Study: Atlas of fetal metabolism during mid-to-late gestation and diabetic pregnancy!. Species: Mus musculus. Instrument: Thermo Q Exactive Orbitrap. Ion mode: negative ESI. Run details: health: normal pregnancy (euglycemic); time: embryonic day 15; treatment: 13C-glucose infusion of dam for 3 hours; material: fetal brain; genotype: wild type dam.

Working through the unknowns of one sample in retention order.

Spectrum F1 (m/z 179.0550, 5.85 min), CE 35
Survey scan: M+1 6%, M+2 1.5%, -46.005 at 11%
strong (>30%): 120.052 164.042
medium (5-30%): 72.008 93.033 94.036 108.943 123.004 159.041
Composition C6H11O6-; not identified further. A better scan would help confirm this. Much of the strong signal is not assigned to this ion.

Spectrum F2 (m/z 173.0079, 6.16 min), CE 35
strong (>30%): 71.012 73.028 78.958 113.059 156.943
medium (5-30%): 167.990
Composition C6H5O6-; not identified further. A better scan would help confirm this. Much of the strong signal is not assigned to this ion. The spectrum may be mixed.

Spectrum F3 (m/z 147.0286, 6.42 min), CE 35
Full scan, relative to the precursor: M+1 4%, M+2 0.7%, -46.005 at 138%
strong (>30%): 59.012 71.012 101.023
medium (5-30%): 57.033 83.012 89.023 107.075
Neutral losses: CH2O2 to 101.023, CH2O2 + H2O to 83.012. Ion formula probably C5H7O5-.

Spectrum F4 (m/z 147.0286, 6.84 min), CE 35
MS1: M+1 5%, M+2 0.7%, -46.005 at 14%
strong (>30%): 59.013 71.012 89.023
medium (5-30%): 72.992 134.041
Ion formula probably C5H7O5-.

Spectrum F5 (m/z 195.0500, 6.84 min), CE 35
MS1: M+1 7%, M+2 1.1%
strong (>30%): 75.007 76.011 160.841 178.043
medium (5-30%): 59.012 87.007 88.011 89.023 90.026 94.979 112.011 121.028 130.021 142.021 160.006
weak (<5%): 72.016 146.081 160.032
Composition C6H11O7-; not identified further. Much of the strong signal is not assigned to this ion.

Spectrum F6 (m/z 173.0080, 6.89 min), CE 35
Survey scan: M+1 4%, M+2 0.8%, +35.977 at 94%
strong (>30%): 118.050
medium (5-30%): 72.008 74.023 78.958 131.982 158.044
Composition C6H5O6-; not identified further. A better scan would help confirm this. Much of the strong signal is not assigned to this ion.

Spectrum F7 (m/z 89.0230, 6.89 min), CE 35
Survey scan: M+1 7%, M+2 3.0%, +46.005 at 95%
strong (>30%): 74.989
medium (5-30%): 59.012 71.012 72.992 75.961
Neutral losses: H2O to 71.012, CH2O to 59.012. No confident formula. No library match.

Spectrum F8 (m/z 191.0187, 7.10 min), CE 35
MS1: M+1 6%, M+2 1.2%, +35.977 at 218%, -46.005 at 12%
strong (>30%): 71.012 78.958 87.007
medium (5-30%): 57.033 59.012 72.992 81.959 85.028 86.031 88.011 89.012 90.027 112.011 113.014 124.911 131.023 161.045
Ion formula probably C6H7O7-. Much of the strong signal is not assigned to this ion.
